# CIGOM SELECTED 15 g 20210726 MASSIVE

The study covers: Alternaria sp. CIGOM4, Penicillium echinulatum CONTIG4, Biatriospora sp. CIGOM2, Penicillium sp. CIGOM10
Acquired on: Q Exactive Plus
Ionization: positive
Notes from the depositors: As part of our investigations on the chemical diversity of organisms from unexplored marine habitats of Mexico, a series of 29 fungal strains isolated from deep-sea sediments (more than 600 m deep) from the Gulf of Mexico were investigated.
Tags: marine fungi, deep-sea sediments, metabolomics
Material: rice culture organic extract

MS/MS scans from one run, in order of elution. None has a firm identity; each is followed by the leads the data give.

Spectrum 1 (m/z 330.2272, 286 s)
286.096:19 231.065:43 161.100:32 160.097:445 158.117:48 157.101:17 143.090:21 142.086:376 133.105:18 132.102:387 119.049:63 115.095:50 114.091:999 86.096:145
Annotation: Ion C17H32NO5+, likely [M+H]+ of C17H31NO5; structure open. Class: Carboxylic acids and derivatives.

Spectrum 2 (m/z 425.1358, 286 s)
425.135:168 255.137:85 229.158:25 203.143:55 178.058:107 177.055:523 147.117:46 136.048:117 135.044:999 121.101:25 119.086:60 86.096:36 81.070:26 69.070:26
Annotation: Ion C22H26KO6+, likely [M+K]+ of C22H26O6; structure open. This ion alone may not settle the call.

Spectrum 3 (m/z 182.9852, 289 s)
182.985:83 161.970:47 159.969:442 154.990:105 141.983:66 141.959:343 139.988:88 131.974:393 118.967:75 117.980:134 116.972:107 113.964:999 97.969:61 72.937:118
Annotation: Reads as inorganic or metal-containing ion.

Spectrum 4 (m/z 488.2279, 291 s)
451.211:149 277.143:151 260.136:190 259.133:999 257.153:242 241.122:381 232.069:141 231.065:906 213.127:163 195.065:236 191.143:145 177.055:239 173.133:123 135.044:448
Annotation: Ion formula probably C26H34NO8+.

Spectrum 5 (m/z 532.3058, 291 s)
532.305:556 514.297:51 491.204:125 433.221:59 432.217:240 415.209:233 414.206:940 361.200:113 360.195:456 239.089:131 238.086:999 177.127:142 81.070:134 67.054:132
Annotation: Small ions: 81.070 C6H9+, 67.054 C5H7+.

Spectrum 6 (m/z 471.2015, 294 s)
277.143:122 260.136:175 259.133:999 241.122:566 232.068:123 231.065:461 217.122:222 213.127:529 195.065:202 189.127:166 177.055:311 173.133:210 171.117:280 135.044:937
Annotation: Ion formula probably C26H31O8+.

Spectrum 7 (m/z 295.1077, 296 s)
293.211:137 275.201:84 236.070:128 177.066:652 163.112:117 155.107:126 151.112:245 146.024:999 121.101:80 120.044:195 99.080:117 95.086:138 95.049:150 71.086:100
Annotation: [M+H]+ of C17H14N2O3; probably cyclopenin, CN1C(=O)c2ccccc2N=C(O)C12OC2c1ccccc1 or a near isomer. Class: Benzodiazepines.
Possible structures for C17H14N2O3 [M+H]+ (probability): cyclopenin, CN1C(=O)c2ccccc2N=C(O)C12OC2c1ccccc1 30%; other 70%

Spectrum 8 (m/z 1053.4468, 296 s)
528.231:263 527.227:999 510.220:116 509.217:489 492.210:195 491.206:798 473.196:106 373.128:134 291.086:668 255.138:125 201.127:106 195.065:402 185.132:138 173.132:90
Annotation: Fragments: 491.206 C29H31O7+, 291.086 C15H15O6+. Ion formula probably C58H69O18+.

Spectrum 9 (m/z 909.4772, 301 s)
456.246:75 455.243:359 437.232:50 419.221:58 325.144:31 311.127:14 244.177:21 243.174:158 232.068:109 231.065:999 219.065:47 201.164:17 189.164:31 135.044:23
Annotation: Ion C54H69O12+, likely [2M+H]+ of C27H34O6; structure open. This ion alone may not settle the call.

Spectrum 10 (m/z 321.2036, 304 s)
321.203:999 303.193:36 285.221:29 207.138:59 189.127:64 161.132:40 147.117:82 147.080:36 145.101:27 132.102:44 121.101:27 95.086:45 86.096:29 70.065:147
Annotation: Mass differences fit H2O to 303.193. Small ions: 132.102 C6H14NO2+, 95.086 C7H11+, 70.065 C4H8N+. Possible markers: 70.065 (proline immonium).

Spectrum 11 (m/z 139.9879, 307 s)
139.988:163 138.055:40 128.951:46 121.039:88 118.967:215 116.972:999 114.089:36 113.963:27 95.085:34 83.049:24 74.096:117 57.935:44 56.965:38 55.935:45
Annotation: Reads as inorganic or metal-containing ion.

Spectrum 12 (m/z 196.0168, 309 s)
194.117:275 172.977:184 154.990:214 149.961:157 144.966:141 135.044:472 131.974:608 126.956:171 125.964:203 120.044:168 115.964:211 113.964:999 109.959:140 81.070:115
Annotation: Reads as inorganic or metal-containing ion.

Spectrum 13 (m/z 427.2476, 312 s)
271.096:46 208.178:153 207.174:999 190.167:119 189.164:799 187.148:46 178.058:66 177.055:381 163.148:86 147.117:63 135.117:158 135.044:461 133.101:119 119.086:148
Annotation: Ion C26H35O5+, likely [M+H]+ of C26H34O5; structure open.

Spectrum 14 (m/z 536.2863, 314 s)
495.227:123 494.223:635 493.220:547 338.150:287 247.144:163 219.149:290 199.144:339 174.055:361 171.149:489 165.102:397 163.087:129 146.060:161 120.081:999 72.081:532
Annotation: Ion C29H38N5O5+, likely [M+H]+ of C29H37N5O5; structure open.

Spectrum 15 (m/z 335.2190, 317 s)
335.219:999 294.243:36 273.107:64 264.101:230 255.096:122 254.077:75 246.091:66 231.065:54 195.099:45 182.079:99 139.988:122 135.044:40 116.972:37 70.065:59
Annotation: Small ions: 70.065 C4H8N+. Possible markers: 70.065 (proline immonium).

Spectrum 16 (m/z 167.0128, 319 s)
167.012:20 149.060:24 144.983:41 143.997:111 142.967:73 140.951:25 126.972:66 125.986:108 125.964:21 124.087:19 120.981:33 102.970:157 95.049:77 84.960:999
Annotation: Reads as inorganic or metal-containing ion.

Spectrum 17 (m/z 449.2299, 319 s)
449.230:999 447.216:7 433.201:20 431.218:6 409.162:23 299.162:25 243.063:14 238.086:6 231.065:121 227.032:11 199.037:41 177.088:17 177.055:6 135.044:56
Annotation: Ion formula probably C26H34NaO5+. This ion alone may not settle the call.

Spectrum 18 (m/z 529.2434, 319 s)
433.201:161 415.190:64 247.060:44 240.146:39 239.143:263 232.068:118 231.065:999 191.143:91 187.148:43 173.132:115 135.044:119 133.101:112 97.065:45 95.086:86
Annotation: Peaks explained: 239.143 C17H19O+, 231.065 C13H11O4+. Tentatively Arisugacin H, COc1ccc(-c2cc3c(c(=O)o2)CC2(O)C(C)(CCC4(O)C(C)(C)C(OC(C)=O)CC(O)C24C)O3)cc1 or a related isomer (C29H36O9, [M+H]+).
Possible structures for C29H36O9 [M+H]+ (probability): Arisugacin H, COc1ccc(-c2cc3c(c(=O)o2)CC2(O)C(C)(CCC4(O)C(C)(C)C(OC(C)=O)CC(O)C24C)O3)cc1 33%; COc1ccc(-c2cc3c(c(=O)o2)C(O)C2(O)C(C)(CCC4(O)C(C)(C)CCC(OC(C)=O)C42C)O3)cc1 4%; other 63%

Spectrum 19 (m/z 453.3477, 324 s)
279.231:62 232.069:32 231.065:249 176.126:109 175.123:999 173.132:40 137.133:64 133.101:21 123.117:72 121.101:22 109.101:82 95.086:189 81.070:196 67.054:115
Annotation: Fragment formulas: 175.123 C11H15N2+, 81.070 C6H9+. Ion formula probably C29H45N2O2+.

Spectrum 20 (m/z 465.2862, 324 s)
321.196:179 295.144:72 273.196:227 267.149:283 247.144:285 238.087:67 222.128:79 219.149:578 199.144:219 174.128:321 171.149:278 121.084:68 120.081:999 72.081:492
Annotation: Small ions: 174.128 C12H16N+, 120.081 C8H10N+, 72.081 C4H10N+. Possible markers: 120.081 (phenylalanine immonium). Ranked ion formulas (unconfirmed): C27H37N4O3+, score 0.69. The first would be C27H36N4O3 as [M+H]+.

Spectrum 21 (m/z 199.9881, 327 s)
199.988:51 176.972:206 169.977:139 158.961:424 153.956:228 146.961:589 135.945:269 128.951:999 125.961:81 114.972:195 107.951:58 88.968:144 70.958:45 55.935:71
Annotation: Reads as inorganic or metal-containing ion.

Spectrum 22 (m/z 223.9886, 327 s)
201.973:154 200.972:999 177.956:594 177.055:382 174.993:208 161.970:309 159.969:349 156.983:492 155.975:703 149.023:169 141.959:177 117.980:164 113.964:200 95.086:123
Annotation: Unknown.

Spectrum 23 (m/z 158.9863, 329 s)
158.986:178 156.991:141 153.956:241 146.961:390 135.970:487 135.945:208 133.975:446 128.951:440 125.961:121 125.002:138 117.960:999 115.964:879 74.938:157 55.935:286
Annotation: Reads as inorganic or metal-containing ion.

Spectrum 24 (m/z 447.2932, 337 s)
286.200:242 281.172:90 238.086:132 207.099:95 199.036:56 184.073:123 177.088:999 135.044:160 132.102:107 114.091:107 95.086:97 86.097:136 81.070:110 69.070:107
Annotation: Small ions: 86.097 C5H12N+, 81.070 C6H9+, 69.070 C5H9+.

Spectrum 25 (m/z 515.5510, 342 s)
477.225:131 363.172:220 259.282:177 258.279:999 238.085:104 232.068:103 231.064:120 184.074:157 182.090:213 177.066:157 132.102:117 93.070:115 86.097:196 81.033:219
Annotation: Possibly a dimer of the ion at 258.279. Small ions: 132.102 C6H14NO2+, 86.097 C5H12N+, 81.033 C5H5O+.

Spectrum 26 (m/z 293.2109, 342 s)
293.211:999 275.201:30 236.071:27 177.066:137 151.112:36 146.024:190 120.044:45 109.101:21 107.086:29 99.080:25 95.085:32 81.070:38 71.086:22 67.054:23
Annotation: Mass differences fit H2O to 275.201. The ion is C18H29O3+.

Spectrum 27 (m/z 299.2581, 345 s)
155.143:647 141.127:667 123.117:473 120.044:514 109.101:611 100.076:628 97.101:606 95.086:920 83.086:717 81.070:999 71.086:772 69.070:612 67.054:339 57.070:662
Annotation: Ion C18H35O3+, likely [M+H]+ of C18H34O3; structure open. Class: Fatty Acyls.
Possible structures for C18H34O3 [M+H]+ (probability): 9-Oxooctadecanoic acid, CCCCCCCCCC(=O)CCCCCCCC(=O)O 30%; 10-Oxooctadecanoic acid, CCCCCCCCC(=O)CCCCCCCCC(=O)O 5%; FA 18:1+1O, CCCCCCCCC1OC1CCCCCCCC(=O)O 4%; other 61%

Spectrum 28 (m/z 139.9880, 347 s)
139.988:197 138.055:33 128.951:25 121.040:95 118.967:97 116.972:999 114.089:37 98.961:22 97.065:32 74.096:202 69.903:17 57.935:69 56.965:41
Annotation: Reads as inorganic or metal-containing ion.

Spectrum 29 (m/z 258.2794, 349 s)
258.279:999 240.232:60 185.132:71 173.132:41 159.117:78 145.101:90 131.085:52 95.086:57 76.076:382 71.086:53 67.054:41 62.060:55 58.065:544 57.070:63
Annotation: Ion formula probably C16H36NO+.
